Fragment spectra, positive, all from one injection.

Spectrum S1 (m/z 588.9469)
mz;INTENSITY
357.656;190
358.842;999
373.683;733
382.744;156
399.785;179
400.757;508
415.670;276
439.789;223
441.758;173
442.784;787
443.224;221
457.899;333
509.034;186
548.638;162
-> Likely inorganic or metal-containing ion. RT = 45.6 min

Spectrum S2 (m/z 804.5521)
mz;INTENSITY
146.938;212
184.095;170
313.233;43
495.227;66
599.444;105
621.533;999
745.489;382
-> Likely formula C44H80NO8P ([M+Na]+, ion C44H80NNaO8P+). A better scan would help confirm this. RT = 45.6 min.
Peaks: m/z 313.233 C16H34NaO4+

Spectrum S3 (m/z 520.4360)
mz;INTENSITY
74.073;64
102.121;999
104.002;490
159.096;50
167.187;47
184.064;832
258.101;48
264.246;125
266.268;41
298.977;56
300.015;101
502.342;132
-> Best ion formula, uncertain: C32H58NO4+. A better scan would help confirm this. Much of the strong signal is not assigned to this ion. RT = 45.6 min

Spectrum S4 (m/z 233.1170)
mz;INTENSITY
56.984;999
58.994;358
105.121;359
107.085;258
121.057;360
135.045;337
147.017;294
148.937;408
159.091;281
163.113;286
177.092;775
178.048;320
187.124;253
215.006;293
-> Best ion formula, uncertain: C14H17O3+. This spectrum alone may not be enough to confirm it. Much of the strong signal is not assigned to this ion. RT = 45.6 min

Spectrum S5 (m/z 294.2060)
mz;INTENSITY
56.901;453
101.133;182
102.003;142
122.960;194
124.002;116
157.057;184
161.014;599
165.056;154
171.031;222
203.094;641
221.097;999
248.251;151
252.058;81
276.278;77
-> Best ion formula, uncertain: C17H28NO3+. A better scan would help confirm this. Much of the strong signal is not assigned to this ion. RT = 45.6 min

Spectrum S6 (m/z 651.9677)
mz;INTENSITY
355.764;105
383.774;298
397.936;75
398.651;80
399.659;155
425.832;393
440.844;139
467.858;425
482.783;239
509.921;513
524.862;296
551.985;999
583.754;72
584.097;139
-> Likely inorganic or metal-containing ion. RT = 45.6 min

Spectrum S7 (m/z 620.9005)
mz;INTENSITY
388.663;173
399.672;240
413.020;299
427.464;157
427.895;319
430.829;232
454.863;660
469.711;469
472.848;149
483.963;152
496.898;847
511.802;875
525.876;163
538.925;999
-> Likely inorganic or metal-containing ion. RT = 45.6 min

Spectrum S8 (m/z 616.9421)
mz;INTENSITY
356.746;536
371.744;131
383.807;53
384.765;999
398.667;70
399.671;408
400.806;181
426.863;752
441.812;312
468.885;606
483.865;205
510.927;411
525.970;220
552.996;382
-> Likely inorganic or metal-containing ion. RT = 45.6 min

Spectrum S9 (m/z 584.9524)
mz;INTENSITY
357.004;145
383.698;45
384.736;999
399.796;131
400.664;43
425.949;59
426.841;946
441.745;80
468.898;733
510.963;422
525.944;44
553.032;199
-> Likely inorganic or metal-containing ion. RT = 45.6 min

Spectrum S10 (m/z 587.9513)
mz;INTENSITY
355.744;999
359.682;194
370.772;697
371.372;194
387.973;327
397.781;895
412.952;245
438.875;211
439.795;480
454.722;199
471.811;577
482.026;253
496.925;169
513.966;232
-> Likely inorganic or metal-containing ion. RT = 45.6 min

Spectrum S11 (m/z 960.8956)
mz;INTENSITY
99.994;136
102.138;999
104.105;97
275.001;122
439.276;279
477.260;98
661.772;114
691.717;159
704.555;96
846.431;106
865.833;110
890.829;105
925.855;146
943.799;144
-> Best ion formula, uncertain: C61H118NO6+. Much of the strong signal is not assigned to this ion. RT = 45.6 min

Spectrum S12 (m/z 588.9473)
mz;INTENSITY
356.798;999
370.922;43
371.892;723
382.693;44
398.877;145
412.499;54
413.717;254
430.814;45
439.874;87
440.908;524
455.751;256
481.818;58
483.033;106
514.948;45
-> Likely inorganic or metal-containing ion. RT = 45.6 min

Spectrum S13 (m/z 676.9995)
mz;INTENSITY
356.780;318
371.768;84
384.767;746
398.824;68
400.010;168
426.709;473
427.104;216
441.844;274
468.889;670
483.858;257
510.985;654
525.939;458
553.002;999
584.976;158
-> Likely inorganic or metal-containing ion. RT = 45.6 min

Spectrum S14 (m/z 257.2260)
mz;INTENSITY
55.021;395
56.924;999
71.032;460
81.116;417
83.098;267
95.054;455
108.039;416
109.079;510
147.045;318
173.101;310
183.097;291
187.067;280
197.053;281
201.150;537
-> Unassigned. RT = 45.6 min

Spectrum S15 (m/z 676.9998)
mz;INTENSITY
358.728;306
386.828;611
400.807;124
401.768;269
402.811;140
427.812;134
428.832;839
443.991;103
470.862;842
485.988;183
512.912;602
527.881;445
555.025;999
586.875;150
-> Likely inorganic or metal-containing ion. RT = 45.6 min

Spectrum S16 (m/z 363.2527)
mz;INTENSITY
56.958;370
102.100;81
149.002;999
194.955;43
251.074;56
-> Ion formula C22H35O4+; adduct and structure open. A better scan would help confirm this. Much of the strong signal is not assigned to this ion. RT = 45.6 min

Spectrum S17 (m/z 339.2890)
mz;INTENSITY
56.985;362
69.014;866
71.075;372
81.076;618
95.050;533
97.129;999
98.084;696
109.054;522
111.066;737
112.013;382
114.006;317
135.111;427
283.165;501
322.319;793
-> Not annotated. RT = 45.6 min

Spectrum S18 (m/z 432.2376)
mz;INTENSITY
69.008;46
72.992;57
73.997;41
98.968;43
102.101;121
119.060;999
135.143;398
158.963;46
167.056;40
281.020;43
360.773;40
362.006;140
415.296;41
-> No confident match or formula. RT = 45.6 min

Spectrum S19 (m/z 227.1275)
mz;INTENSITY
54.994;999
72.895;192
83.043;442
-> Ion formula C12H19O4+; adduct and structure open. A better scan would help confirm this. Much of the strong signal is not assigned to this ion. RT = 45.6 min

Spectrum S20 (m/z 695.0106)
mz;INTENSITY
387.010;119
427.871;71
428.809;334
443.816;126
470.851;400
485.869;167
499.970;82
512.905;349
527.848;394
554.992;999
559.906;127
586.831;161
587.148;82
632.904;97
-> Likely inorganic or metal-containing ion. RT = 45.6 min

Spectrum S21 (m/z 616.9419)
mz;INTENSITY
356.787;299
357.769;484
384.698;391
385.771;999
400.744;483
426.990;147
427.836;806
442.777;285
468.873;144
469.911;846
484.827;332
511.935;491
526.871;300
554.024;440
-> Likely inorganic or metal-containing ion. RT = 45.6 min

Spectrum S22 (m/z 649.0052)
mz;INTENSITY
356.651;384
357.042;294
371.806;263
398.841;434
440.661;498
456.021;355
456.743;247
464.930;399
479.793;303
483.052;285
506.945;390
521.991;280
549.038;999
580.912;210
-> Likely inorganic or metal-containing ion. RT = 45.6 min

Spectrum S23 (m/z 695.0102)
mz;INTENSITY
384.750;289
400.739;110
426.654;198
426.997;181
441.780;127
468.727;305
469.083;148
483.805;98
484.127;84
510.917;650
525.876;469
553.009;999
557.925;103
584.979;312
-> Likely inorganic or metal-containing ion. RT = 45.6 min

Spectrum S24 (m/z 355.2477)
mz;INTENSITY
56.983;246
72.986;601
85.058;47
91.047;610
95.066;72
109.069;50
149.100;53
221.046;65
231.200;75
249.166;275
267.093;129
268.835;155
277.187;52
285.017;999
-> Likely siloxane background ion. A better scan would help confirm this. RT = 45.6 min

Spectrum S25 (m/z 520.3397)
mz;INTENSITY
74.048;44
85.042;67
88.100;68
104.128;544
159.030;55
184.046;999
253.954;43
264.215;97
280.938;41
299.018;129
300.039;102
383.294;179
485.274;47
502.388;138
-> Best ion formula, uncertain: C26H51NO7P+. A better scan would help confirm this. RT = 45.6 min

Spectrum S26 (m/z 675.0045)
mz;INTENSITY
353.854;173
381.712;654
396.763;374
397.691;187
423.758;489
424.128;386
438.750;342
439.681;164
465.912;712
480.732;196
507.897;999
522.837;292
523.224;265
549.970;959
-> Likely inorganic or metal-containing ion. RT = 45.6 min

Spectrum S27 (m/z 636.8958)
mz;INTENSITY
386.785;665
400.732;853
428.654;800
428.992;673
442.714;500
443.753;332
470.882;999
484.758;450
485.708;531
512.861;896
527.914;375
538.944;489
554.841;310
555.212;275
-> Likely inorganic or metal-containing ion. RT = 45.6 min

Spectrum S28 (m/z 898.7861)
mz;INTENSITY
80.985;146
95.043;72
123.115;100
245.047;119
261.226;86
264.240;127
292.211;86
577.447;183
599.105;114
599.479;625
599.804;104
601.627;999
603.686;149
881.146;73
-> Best ion formula, uncertain: C57H104NO6+. RT = 45.6 min

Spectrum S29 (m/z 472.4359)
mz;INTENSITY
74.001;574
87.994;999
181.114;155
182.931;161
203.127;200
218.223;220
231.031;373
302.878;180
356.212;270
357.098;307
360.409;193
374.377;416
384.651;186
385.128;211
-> Best ion formula, uncertain: C28H58NO4+. RT = 45.6 min

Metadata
Organism: Homo sapiens
Mass spectrometer: Orbitrap Eclipse
Material: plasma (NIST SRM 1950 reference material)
Method: MS/MS in quadrupole linear ion trap
Project: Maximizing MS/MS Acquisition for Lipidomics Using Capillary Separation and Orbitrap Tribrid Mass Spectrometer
